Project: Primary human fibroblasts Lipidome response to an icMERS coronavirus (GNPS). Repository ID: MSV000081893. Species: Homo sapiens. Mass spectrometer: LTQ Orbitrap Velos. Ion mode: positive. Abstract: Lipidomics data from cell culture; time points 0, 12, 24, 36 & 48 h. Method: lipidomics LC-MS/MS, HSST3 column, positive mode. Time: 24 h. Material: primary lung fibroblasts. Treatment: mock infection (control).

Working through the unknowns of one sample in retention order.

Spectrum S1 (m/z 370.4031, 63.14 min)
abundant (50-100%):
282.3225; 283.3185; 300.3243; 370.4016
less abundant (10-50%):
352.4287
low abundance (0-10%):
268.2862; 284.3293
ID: The ion is C24H52NO+. A better scan would help confirm this. Much of the strong signal is not assigned to this ion.

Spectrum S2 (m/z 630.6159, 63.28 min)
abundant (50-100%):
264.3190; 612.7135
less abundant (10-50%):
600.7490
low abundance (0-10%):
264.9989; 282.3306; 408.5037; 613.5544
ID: The ion is C42H80NO2+. A better scan would help confirm this. Much of the strong signal is not assigned to this ion.

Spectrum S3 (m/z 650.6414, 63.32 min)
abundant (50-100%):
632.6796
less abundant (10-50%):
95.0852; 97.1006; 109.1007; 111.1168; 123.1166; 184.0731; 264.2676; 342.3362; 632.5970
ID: Small ions: 123.1166 C9H15+, 111.1168 C8H15+, 109.1007 C8H13+, 97.1006 C7H13+, 95.0852 C7H11+.

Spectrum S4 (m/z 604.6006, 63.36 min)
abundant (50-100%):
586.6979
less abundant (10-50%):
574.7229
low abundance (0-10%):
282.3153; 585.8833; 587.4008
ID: The ion is C40H78NO2+. A better scan would help confirm this. Much of the strong signal is not assigned to this ion.

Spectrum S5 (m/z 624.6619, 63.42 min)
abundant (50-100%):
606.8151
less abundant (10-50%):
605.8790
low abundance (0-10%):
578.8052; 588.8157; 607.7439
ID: Likely inorganic or metal-containing ion. Estimated probability 0.80.

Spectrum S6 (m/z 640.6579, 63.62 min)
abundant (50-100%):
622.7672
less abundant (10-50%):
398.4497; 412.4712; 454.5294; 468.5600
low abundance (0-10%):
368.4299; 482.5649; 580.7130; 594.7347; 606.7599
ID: Likely inorganic or metal-containing ion. Estimated probability 0.65.

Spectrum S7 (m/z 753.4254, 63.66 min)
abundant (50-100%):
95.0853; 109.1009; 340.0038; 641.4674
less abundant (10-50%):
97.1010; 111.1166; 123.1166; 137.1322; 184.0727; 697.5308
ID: Small ions: 137.1322 C10H17+, 123.1166 C9H15+, 111.1166 C8H15+, 109.1009 C8H13+, 97.1010 C7H13+, 95.0853 C7H11+.

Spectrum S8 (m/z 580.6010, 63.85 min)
abundant (50-100%):
95.0853 [C7H11+]; 109.1009 [C8H13+]; 296.3303 [C20H42N+]; 324.3611 [C22H46N+]
less abundant (10-50%):
97.1009 [C7H13+]; 123.1164 [C9H15+]; 268.2991 [C18H38N+]; 313.3205; 352.3929 [C24H50N+]; 562.6387
ID: Ion formula probably C38H78NO2+. A better scan would help confirm this. Estimated probability 0.72.

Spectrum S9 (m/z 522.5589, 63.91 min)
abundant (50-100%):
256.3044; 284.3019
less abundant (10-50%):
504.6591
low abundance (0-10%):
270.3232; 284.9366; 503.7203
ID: Ion formula probably C35H72NO+. A better scan would help confirm this.

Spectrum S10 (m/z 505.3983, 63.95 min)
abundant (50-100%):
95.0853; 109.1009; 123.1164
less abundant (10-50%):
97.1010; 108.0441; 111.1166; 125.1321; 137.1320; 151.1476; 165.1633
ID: Ranked ion formulas (unconfirmed): C30H53N2O4+, score 0.74. If right, neutral C30H52N2O4, [M+H]+. If C30H53N2O4+: assigned ions: 165.1633 C12H21+, 151.1476 C11H19+, 137.1320 C10H17+, 125.1321 C9H17+, 123.1164 C9H15+, 111.1166 C8H15+, 109.1009 C8H13+, 108.0441 C6H6NO+, 97.1010 C7H13+, 95.0853 C7H11+.

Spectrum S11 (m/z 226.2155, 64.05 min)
abundant (50-100%):
226.2162 [precursor]
less abundant (10-50%):
100.1120 [C6H14N+]; 167.1540
low abundance (0-10%):
111.0916; 123.1167 [C9H15+]; 141.1272 [C9H17O+ loss of C5H11N]; 143.1177; 150.1275; 166.1587 [C11H20N+ loss of C3H8O]; 180.1380
ID: Ion formula probably C14H28NO+. A better scan would help confirm this. Estimated probability 0.77.

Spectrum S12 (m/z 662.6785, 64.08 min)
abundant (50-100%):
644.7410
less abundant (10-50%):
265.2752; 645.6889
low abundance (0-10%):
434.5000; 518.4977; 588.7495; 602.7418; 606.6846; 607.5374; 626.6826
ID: Ion formula probably C44H88NO2+. A better scan would help confirm this.

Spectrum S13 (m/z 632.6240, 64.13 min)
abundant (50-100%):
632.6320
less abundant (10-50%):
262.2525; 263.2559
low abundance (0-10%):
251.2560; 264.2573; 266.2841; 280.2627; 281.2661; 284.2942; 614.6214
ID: Ion formula probably C42H80NO2+. The selected precursor is its M+2 isotope peak.

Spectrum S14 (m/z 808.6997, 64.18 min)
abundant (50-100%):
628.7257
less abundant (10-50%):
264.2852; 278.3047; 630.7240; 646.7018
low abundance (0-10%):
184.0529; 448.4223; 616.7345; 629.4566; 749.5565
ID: The ion is C49H94NO7+. A better scan would help confirm this. Much of the strong signal is not assigned to this ion.

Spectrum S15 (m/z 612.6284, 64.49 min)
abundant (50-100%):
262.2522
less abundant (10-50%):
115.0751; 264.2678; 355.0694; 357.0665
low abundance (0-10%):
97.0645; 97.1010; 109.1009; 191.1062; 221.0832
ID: Ranked ion formulas (unconfirmed): C39H82NO3+, score 0.64. If right, neutral C39H81NO3, [M+H]+. If C39H82NO3+: fragment formulas: 264.2678 C18H34N+, 262.2522 C18H32N+, 115.0751 C6H11O2+, 109.1009 C8H13+, 97.1010 C7H13+, 97.0645 C6H9O+.

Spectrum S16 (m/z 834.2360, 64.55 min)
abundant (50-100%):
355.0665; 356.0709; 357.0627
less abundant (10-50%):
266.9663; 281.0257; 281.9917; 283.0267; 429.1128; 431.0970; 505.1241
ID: Likely siloxane background ion. A better scan would help confirm this. Estimated probability 0.93.

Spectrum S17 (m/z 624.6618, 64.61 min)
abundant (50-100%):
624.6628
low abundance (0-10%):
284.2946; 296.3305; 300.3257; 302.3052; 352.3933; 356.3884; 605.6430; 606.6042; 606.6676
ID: Likely inorganic or metal-containing ion. A better scan would help confirm this. Estimated probability 0.78.

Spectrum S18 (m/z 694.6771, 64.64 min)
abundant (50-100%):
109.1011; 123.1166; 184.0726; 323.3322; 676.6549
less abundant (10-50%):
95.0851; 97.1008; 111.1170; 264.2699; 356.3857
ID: Small ions: 123.1166 C9H15+, 111.1170 C8H15+, 109.1011 C8H13+, 97.1008 C7H13+, 95.0851 C7H11+.

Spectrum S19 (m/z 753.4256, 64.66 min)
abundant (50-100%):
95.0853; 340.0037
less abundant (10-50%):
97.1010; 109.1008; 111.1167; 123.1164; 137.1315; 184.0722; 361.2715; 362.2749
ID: Small ions: 137.1315 C10H17+, 123.1164 C9H15+, 111.1167 C8H15+, 109.1008 C8H13+, 97.1010 C7H13+, 95.0853 C7H11+.

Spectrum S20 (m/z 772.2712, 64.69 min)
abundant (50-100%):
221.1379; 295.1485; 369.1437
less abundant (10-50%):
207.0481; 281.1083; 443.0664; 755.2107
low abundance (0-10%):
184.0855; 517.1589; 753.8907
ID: Likely siloxane background ion. A better scan would help confirm this. Estimated probability 0.93.

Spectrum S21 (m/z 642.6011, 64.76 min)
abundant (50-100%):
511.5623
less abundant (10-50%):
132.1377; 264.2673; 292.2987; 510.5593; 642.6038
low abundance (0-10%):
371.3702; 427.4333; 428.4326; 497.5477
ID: Ion formula probably C39H80NO5+.

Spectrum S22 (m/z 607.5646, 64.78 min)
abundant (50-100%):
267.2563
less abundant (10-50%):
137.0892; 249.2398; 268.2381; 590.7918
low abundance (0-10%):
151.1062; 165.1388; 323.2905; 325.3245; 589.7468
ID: The ion is C39H75O4+. A better scan would help confirm this.

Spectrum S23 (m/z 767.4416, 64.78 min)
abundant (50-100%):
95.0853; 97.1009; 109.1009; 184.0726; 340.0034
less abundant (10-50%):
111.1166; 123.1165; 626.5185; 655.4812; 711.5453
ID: Small ions: 123.1165 C9H15+, 111.1166 C8H15+, 109.1009 C8H13+, 97.1009 C7H13+, 95.0853 C7H11+.

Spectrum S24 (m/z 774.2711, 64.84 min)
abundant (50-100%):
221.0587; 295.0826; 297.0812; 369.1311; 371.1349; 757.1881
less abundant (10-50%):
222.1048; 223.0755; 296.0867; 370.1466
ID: Likely siloxane background ion. A better scan would help confirm this. Estimated probability 0.93.

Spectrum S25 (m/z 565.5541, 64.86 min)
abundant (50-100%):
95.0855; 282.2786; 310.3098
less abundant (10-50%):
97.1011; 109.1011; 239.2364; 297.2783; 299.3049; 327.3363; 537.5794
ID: Small ions: 109.1011 C8H13+, 97.1011 C7H13+, 95.0855 C7H11+.

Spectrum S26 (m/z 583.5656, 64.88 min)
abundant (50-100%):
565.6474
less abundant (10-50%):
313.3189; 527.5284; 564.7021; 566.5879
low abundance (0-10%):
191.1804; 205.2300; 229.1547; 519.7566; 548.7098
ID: Likely inorganic or metal-containing ion. Estimated probability 0.65.

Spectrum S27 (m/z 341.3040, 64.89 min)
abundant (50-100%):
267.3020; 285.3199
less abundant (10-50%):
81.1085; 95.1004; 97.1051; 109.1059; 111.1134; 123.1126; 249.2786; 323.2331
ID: The ion is C21H41O3+. A better scan would help confirm this. Much of the strong signal is not assigned to this ion.

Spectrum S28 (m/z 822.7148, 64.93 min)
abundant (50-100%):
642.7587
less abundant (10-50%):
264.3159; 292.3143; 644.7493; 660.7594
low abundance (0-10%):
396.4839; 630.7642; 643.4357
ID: The ion is C50H96NO7+. A better scan would help confirm this. Much of the strong signal is not assigned to this ion.

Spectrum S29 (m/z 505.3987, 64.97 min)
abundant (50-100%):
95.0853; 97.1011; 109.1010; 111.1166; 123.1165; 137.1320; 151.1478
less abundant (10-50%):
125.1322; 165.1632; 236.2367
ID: Ranked ion formulas (unconfirmed): C30H53N2O4+, score 0.77. If right, neutral C30H52N2O4, [M+H]+. If C30H53N2O4+: main product ions: 236.2367 C16H30N+, 165.1632 C12H21+, 151.1478 C11H19+, 137.1320 C10H17+, 125.1322 C9H17+, 123.1165 C9H15+, 111.1166 C8H15+, 109.1010 C8H13+, 97.1011 C7H13+, 95.0853 C7H11+.

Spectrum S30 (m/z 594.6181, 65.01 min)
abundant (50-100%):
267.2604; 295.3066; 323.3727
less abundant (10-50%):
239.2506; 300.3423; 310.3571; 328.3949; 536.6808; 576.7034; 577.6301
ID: Ion formula probably C39H80NO2+. A better scan would help confirm this. Much of the strong signal is not assigned to this ion.
